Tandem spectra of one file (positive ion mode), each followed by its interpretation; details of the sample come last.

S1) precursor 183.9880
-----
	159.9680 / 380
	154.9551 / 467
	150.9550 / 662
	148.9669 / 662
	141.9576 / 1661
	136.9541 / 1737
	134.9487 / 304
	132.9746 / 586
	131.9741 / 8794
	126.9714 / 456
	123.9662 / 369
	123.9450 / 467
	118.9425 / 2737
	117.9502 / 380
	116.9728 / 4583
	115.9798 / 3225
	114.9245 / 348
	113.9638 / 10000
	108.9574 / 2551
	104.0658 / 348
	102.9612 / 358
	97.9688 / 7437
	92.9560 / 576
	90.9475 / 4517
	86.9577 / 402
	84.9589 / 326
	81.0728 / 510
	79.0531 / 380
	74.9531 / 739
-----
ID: Likely inorganic or metal-containing ion. (p = 0.80). Observed at 10.3 min.

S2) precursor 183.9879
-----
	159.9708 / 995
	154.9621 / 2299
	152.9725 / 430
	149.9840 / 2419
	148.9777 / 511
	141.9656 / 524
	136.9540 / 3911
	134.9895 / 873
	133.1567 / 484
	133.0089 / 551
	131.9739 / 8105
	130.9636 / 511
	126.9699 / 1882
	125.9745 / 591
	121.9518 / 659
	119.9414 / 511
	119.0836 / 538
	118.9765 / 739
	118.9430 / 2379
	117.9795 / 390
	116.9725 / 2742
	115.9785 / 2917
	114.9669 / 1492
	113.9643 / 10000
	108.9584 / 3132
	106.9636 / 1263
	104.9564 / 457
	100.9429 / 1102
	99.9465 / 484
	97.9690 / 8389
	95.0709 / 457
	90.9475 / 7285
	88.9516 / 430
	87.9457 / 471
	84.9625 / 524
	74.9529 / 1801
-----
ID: Likely inorganic or metal-containing ion. (p = 0.80). Observed at 10.4 min.

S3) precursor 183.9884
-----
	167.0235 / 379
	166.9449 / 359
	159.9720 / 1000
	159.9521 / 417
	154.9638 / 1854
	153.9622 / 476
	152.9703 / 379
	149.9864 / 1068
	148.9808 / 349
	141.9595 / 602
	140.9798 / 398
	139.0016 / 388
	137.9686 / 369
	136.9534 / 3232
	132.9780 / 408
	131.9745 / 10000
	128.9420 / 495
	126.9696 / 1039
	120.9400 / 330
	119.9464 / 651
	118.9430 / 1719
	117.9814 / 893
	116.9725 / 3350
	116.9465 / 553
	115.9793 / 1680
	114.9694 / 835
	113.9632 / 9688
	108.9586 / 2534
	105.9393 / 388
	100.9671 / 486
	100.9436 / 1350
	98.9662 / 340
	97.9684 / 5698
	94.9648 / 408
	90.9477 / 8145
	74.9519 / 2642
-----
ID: Likely inorganic or metal-containing ion. (p = 0.80). Observed at 10.4 min.

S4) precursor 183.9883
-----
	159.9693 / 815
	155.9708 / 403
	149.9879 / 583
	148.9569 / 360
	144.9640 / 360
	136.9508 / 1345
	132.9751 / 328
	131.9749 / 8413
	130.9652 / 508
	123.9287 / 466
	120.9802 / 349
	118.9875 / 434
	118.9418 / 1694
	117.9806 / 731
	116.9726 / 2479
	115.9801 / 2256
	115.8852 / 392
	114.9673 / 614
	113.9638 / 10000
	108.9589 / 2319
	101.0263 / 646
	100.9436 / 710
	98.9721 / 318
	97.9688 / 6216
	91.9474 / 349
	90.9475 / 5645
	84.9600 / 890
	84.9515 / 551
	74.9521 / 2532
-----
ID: Likely inorganic or metal-containing ion. (p = 0.80). Observed at 10.4 min.

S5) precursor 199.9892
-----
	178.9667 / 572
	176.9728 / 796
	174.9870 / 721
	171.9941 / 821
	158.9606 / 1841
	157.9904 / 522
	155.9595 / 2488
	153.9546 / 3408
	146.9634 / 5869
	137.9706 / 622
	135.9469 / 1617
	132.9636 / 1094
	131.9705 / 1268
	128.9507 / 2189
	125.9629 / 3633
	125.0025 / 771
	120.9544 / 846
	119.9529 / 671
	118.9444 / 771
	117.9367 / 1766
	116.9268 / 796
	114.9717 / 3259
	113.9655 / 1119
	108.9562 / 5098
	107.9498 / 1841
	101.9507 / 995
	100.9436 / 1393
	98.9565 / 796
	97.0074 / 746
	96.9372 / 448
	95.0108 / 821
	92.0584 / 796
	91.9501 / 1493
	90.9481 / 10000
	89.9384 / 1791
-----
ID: Likely inorganic or metal-containing ion. (p = 0.80). Observed at 10.4 min.

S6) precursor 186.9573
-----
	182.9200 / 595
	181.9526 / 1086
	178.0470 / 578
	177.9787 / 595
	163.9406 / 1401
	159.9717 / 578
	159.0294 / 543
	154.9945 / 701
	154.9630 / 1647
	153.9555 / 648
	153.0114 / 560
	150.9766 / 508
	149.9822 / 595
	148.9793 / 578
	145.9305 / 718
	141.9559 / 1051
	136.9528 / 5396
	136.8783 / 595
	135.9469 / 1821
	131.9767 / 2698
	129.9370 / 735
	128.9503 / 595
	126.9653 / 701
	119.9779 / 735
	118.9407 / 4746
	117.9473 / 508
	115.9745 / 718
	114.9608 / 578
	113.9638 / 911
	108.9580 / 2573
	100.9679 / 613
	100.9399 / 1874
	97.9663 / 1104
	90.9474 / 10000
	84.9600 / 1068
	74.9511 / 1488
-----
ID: Likely inorganic or metal-containing ion. (p = 0.80). Observed at 10.4 min.

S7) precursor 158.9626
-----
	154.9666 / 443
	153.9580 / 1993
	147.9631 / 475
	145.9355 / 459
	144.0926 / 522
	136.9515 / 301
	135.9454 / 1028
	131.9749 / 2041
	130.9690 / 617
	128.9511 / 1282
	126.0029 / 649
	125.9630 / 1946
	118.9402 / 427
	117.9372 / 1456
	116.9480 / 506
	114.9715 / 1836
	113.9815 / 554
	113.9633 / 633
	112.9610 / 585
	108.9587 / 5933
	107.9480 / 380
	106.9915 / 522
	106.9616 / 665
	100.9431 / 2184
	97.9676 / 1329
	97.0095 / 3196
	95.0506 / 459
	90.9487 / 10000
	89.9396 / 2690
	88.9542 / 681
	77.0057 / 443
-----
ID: Likely inorganic or metal-containing ion. (p = 0.80). Observed at 10.5 min.

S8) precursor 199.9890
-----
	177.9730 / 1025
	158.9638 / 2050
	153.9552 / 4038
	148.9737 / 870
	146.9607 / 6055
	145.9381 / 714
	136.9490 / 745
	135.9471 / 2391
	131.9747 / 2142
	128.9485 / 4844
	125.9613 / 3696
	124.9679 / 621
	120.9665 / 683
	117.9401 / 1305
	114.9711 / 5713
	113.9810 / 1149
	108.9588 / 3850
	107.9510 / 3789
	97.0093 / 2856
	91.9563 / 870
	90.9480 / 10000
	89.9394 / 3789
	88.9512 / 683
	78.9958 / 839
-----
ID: Likely inorganic or metal-containing ion. (p = 0.80). Observed at 10.5 min.

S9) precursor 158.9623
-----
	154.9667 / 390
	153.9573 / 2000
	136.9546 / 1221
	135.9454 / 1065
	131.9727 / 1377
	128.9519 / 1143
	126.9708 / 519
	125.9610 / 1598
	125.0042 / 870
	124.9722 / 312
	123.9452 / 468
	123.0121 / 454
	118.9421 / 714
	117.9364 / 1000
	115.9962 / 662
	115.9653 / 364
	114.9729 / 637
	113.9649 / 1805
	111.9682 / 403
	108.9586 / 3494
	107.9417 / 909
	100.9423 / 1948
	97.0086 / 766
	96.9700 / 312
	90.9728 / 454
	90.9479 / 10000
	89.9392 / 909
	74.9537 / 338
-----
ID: Likely inorganic or metal-containing ion. (p = 0.80). Observed at 10.5 min.

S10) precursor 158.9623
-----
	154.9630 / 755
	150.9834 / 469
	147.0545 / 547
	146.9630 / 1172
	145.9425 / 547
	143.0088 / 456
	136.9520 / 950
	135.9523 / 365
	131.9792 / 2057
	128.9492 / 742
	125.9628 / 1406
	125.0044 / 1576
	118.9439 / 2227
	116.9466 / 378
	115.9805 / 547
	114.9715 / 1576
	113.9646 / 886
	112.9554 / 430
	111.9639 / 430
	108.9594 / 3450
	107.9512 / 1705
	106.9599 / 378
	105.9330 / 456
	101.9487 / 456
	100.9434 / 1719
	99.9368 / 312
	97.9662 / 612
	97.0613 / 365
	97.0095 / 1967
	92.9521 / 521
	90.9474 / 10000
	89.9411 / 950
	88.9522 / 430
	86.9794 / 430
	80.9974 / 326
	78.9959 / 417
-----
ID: Likely inorganic or metal-containing ion. (p = 0.80). Observed at 10.5 min.

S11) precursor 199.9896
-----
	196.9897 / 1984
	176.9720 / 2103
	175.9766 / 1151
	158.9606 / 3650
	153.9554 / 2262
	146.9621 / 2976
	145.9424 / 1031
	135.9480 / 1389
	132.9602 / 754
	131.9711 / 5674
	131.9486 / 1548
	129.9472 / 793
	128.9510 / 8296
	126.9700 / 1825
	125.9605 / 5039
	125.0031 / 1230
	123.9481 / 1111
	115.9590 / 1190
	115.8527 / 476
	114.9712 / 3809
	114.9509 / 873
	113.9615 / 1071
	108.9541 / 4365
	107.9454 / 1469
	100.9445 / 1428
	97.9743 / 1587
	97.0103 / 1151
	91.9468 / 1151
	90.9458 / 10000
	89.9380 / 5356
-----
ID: Likely inorganic or metal-containing ion. This scan alone may not settle the call. (p = 0.77). Observed at 10.5 min.

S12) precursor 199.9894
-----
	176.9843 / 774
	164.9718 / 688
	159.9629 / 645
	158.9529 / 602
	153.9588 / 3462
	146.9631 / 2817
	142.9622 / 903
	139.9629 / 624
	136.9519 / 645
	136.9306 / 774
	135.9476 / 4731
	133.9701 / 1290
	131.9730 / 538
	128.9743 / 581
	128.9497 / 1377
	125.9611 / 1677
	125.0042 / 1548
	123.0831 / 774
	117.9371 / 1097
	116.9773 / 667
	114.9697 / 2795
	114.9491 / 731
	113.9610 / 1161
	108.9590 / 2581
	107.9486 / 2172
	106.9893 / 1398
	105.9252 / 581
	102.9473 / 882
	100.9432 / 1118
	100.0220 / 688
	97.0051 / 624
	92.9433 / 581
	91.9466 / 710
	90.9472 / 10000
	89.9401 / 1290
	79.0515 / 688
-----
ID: Likely inorganic or metal-containing ion. This scan alone may not settle the call. (p = 0.77). Observed at 10.5 min.

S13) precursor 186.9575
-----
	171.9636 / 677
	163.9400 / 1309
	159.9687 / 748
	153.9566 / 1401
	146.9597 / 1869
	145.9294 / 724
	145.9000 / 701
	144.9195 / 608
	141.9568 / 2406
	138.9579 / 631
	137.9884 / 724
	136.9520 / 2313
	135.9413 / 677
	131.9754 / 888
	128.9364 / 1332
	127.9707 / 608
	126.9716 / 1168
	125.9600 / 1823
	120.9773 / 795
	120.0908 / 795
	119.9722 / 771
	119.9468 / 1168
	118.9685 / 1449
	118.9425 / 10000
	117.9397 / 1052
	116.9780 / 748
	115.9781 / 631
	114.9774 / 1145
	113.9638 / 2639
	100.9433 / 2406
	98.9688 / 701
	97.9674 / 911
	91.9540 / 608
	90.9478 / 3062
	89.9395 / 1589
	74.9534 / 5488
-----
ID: Likely inorganic or metal-containing ion. This scan alone may not settle the call. (p = 0.76). Observed at 10.5 min.

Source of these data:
Sample origin: Mus musculus
Acquired on: maXis
Study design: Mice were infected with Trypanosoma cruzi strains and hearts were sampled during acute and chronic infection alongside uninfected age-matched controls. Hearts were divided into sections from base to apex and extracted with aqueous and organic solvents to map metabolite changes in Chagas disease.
Health: uninfected control
Material: heart tissue
Project: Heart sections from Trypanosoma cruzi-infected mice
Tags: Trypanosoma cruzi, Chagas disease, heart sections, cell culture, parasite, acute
